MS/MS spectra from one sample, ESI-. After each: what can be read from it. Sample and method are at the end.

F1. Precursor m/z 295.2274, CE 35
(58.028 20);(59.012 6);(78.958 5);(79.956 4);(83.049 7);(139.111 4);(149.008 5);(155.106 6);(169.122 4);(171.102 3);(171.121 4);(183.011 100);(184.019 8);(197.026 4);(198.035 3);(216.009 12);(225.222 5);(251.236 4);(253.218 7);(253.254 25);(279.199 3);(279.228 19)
Ion formula probably C18H31O3-. Much of the strong signal is not assigned to this ion. The spectrum may be mixed. Elutes at 1.6 min.

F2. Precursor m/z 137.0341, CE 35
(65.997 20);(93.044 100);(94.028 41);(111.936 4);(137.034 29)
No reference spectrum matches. Formula: undetermined. Mass differences fit HNCO to 94.028, CO2 to 93.044. Elutes at 3.0 min.

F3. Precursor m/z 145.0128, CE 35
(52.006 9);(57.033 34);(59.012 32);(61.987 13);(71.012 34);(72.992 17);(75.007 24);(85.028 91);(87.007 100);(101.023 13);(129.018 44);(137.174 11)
Ion formula probably C5H5O5-. Much of the strong signal is not assigned to this ion. The spectrum may be mixed. Elutes at 6.0 min.

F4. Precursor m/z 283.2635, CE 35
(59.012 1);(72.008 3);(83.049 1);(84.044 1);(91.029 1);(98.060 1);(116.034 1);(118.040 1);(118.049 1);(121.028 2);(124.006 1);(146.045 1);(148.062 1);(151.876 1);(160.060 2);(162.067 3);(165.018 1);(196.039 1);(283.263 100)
Ion formula probably C18H35O2-. This scan alone may not settle the call. Elutes at 6.8 min.

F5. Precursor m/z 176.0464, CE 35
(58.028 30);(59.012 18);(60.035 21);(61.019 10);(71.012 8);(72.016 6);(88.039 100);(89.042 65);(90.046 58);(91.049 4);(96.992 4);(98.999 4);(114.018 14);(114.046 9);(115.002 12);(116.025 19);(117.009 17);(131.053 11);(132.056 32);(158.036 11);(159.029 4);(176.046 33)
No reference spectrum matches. Formula: undetermined. Mass differences fit H2O to 158.036, C3H2O3 to 90.046. Elutes at 8.1 min.

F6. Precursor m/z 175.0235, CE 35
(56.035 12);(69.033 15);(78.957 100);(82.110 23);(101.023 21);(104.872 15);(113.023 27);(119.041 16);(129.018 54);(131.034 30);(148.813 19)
Composition C6H7O6-; not identified further. This scan alone may not settle the call. Much of the strong signal is not assigned to this ion. Elutes at 9.1 min.

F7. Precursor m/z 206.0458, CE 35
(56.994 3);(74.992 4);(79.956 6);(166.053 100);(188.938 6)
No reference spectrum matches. Candidate ion formulas, none certain: C7H9FNO5-, score 0.86. Top candidate: [M-H]- of C7H10FNO5. Elutes at 15.4 min.

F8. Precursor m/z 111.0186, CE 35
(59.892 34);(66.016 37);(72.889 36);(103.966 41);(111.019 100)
Likely inorganic or metal-containing ion. (p = 0.65) The spectrum may be mixed. Elutes at 19.5 min.

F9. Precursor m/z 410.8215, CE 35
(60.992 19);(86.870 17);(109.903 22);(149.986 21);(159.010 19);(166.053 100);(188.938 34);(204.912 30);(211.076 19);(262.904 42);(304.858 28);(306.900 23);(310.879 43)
Likely inorganic or metal-containing ion. (p = 0.65). Elutes at 20.1 min.

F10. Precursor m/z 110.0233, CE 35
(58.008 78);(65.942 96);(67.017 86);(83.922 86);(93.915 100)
Likely inorganic or metal-containing ion. (p = 0.65). Elutes at 25.8 min.

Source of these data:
Species: Mus musculus
Mass spectrometer: Thermo Q Exactive Orbitrap
Treatment: 13C-glucose infusion of dam for 3 hours
Material: fetal heart
Time: embryonic day 12
Health: diabetic pregnancy (hyperglycemic)
Genotype: Akita diabetic dam
Sample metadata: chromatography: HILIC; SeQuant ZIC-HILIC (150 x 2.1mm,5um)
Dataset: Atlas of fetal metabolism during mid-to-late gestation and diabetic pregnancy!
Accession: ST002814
